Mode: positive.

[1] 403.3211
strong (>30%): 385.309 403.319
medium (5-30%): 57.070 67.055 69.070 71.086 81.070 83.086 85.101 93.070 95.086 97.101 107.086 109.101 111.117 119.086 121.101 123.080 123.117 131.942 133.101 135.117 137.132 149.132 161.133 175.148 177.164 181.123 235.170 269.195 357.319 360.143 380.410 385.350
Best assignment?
Ion formula C26H43O3+; adduct and structure open. tR 395 s.
Peaks: 403.319 = C26H43O3+ (precursor); 235.170 = C15H23O2+; 181.123 = C11H17O2+; 177.164 = C13H21+; 175.148 = C13H19+; 161.133 = C12H17+; 149.132 = C11H17+; 137.132 = C10H17+; 135.117 = C10H15+; 133.101 = C10H13+; 123.117 = C9H15+; 123.080 = C8H11O+; 121.101 = C9H13+; 119.086 = C9H11+; 111.117 = C8H15+; 109.101 = C8H13+; 107.086 = C8H11+; 97.101 = C7H13+; 95.086 = C7H11+; 93.070 = C7H9+; 85.101 = C6H13+; 83.086 = C6H11+; 81.070 = C6H9+; 71.086 = C5H11+; 69.070 = C5H9+; 67.055 = C5H7+; 57.070 = C4H9+
Candidates for C26H44O4 [M+H-H2O]+, with the chance of each: 0.15 Obeticholic acid, CCC1C(O)C2C3CCC(C(C)CCC(=O)O)C3(C)CCC2C2(C)CCC(O)CC12; 0.85 something else

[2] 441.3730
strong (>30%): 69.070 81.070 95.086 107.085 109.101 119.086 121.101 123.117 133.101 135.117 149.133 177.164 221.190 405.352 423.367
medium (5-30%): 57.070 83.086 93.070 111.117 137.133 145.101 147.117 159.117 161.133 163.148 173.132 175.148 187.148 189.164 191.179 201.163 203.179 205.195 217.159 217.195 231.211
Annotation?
Losses from the precursor: 2 H2O to 405.352. Fragments with one fitting formula: 173.132 C13H17+, 163.148 C12H19+, 161.133 C12H17+, 159.117 C12H15+, 149.133 C11H17+, 147.117 C11H15+, 145.101 C11H13+, 137.133 C10H17+, 135.117 C10H15+, 133.101 C10H13+, 123.117 C9H15+, 121.101 C9H13+, 119.086 C9H11+, 111.117 C8H15+, 109.101 C8H13+, 107.085 C8H11+, 95.086 C7H11+, 93.070 C7H9+, 83.086 C6H11+, 81.070 C6H9+, 69.070 C5H9+, 57.070 C4H9+. tR 400 s.

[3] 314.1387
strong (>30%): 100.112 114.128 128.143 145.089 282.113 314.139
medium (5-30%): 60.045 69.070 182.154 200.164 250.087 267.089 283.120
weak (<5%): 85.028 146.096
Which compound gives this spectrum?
Ion formula C18H20NO4+; adduct and structure open. tR 233 s.
Peaks: 314.139 = C18H20NO4+ (precursor); 283.120 = C17H17NO3+•; 282.113 = C17H16NO3+; 267.089 = C16H13NO3+•; 250.087 = C16H12NO2+; 146.096 = C10H12N+; 145.089 = C10H11N+•; 100.112 = C6H14N+; 85.028 = C4H5O2+; 69.070 = C5H9+; 60.045 = C2H6NO+

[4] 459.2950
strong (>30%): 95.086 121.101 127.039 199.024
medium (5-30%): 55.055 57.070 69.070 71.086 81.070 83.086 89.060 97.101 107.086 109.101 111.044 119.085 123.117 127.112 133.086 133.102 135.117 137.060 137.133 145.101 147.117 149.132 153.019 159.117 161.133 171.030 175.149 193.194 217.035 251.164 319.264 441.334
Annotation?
Likely formula C24H42O8 ([M+H]+, ion C24H43O8+). tR 391 s.
Peaks: 319.264 = C21H35O2+; 251.164 = C15H23O3+; 217.035 = C8H9O7+; 199.024 = C8H7O6+; 175.149 = C13H19+; 161.133 = C12H17+; 159.117 = C12H15+; 153.019 = C7H5O4+; 149.132 = C11H17+; 147.117 = C11H15+; 145.101 = C11H13+; 137.133 = C10H17+; 137.060 = C8H9O2+; 135.117 = C10H15+; 133.102 = C10H13+; 133.086 = C6H13O3+; 127.112 = C8H15O+; 127.039 = C6H7O3+; 123.117 = C9H15+; 121.101 = C9H13+; 119.085 = C9H11+; 111.044 = C6H7O2+; 109.101 = C8H13+; 107.086 = C8H11+; 97.101 = C7H13+; 95.086 = C7H11+; 89.060 = C4H9O2+; 83.086 = C6H11+; 81.070 = C6H9+; 71.086 = C5H11+; 69.070 = C5H9+; 57.070 = C4H9+; 55.055 = C4H7+
Candidates for C24H42O8 [M+H]+, with the chance of each: 0.05 tetrabutyl butane-1,2,3,4-tetracarboxylate, CCCCOC(=O)CC(C(=O)OCCCC)C(CC(=O)OCCCC)C(=O)OCCCC; 0.05 tetrakis(2-methylpropyl) butane-1,2,3,4-tetracarboxylate, CC(C)COC(=O)CC(C(=O)OCC(C)C)C(CC(=O)OCC(C)C)C(=O)OCC(C)C; 0.90 something else

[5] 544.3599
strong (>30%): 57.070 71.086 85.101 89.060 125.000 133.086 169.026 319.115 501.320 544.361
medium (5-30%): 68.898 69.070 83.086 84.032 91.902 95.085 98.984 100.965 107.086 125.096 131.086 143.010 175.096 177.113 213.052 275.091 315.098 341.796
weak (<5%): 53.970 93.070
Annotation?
Fragments with one fitting formula: 133.086 C6H13O3+, 131.086 C10H11+, 125.096 C8H13O+, 107.086 C8H11+, 95.085 C7H11+, 89.060 C4H9O2+, 85.101 C6H13+, 83.086 C6H11+, 71.086 C5H11+, 69.070 C5H9+, 57.070 C4H9+. Ranked ion formulas (unconfirmed): C25H55NO9P+ 0.10. tR 295 s.

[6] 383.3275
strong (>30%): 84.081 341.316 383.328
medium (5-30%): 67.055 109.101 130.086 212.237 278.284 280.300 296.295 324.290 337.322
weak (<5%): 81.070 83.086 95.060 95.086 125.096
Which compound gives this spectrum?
Likely formula C22H42N2O3 ([M+H]+, ion C22H43N2O3+). tR 316 s.
Peaks: 383.328 = C22H43N2O3+ (precursor); 341.316 = C20H41N2O2+; 337.322 = C21H41N2O+; 324.290 = C20H38NO2+; 296.295 = C19H38NO+; 280.300 = C19H38N+; 278.284 = C19H36N+; 212.237 = C14H30N+; 130.086 = C6H12NO2+; 125.096 = C8H13O+; 109.101 = C8H13+; 95.086 = C7H11+; 95.060 = C5H7N2+; 84.081 = C5H10N+; 83.086 = C6H11+; 81.070 = C6H9+; 67.055 = C5H7+
Candidates for C22H42N2O3 [M+H]+, with the chance of each: 0.15 CCCCC=CCCCCCCCCNCCCCC(NC(C)=O)C(=O)O (in silico); 0.85 something else

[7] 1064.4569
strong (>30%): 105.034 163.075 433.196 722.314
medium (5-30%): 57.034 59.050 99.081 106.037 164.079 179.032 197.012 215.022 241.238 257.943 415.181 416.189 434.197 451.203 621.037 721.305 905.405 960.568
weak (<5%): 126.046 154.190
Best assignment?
Fragments with one fitting formula: 99.081 C6H11O+, 59.050 C3H7O+, 57.034 C3H5O+. tR 326 s.

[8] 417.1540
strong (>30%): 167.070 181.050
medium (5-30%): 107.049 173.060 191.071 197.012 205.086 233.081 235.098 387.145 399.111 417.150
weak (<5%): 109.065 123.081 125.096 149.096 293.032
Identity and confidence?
Tentative composition C22H25O8+. tR 228 s.
Peaks: 417.150 = C22H25O8+ (precursor); 387.145 = C21H23O7+; 233.081 = C13H13O4+; 205.086 = C12H13O3+; 191.071 = C11H11O3+; 181.050 = C9H9O4+; 173.060 = C11H9O2+; 167.070 = C9H11O3+; 149.096 = C10H13O+; 125.096 = C8H13O+; 123.081 = C8H11O+; 109.065 = C7H9O+; 107.049 = C7H7O+
Candidates for C22H26O9 [M+H-H2O]+, with the chance of each: 0.20 Ciwujiatone, COc1cc(C(=O)C2COC(c3cc(OC)c(O)c(OC)c3)C2CO)cc(OC)c1O; 0.80 something else

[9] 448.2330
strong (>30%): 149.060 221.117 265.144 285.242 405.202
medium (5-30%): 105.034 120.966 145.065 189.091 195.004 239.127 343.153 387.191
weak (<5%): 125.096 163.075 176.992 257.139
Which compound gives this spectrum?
Likely formula C24H30O7 ([M+NH4]+, ion C24H34NO7+). A better scan would help confirm this. tR 285 s.
Peaks: 343.153 = C20H23O5+; 265.144 = C15H21O4+; 257.139 = C13H21O5+; 239.127 = C13H19O4+; 221.117 = C13H17O3+; 189.091 = C12H13O2+; 163.075 = C10H11O2+; 149.060 = C9H9O2+; 145.065 = C10H9O+; 125.096 = C8H13O+; 105.034 = C7H5O+

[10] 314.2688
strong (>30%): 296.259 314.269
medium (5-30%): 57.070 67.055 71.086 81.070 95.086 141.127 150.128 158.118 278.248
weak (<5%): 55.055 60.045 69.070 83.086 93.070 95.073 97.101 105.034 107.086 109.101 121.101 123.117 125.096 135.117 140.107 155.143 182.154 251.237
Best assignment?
Ion formula C18H36NO3+; adduct and structure open. A better scan would help confirm this. tR 251 s.
Peaks: 314.269 = C18H36NO3+ (precursor); 296.259 = C18H34NO2+; 278.248 = C18H32NO+; 251.237 = C17H31O+; 182.154 = C11H20NO+; 158.118 = C8H16NO2+; 155.143 = C10H19O+; 150.128 = C10H16N+; 141.127 = C9H17O+; 140.107 = C8H14NO+; 135.117 = C10H15+; 125.096 = C8H13O+; 123.117 = C9H15+; 121.101 = C9H13+; 109.101 = C8H13+; 107.086 = C8H11+; 105.034 = C7H5O+; 97.101 = C7H13+; 95.086 = C7H11+; 93.070 = C7H9+; 83.086 = C6H11+; 81.070 = C6H9+; 71.086 = C5H11+; 69.070 = C5H9+; 67.055 = C5H7+; 60.045 = C2H6NO+; 57.070 = C4H9+; 55.055 = C4H7+
Candidates for C18H35NO3 [M+H]+, with the chance of each: 0.06 Prosopinine, CCC(=O)CCCCCCCCCC1CCC(O)C(CO)N1; 0.04 12-[5-hydroxy-6-(hydroxymethyl)piperidin-2-yl]dodecan-6-one, CCCCCC(=O)CCCCCCC1CCC(O)C(CO)N1; 0.03 3-hydroxy-2-hydroxymethyl-6-(8-oxododecyl)piperidine, CCCCC(=O)CCCCCCCC1CCC(O)C(CO)N1; 0.87 something else

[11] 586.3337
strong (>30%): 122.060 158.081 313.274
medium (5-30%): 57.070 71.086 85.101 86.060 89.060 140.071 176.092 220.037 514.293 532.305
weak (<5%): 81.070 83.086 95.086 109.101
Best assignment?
Likely formula C26H52NO11P ([M+H]+, ion C26H53NO11P+). tR 310 s.
Peaks: 532.305 = C26H47NO8P+; 514.293 = C26H45NO7P+; 313.274 = C19H37O3+; 220.037 = C7H11NO5P+; 176.092 = C7H14NO4+; 158.081 = C7H12NO3+; 140.071 = C7H10NO2+; 122.060 = C7H8NO+; 109.101 = C8H13+; 95.086 = C7H11+; 89.060 = C4H9O2+; 86.060 = C4H8NO+; 85.101 = C6H13+; 83.086 = C6H11+; 81.070 = C6H9+; 71.086 = C5H11+; 57.070 = C4H9+

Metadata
Source: Homo sapiens
Instrument: Q Exactive
Study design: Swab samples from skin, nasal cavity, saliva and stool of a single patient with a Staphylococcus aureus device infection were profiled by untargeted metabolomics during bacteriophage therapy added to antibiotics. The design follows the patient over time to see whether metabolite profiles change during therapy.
Material: saliva swab
Method: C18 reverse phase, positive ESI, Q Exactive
Extract: methanol-water (4:1)
Treatment: bacteriophage therapy with antibiotics
Time: day 6
Clinical group: Staphylococcus aureus device infection
Study: Bacteriophage
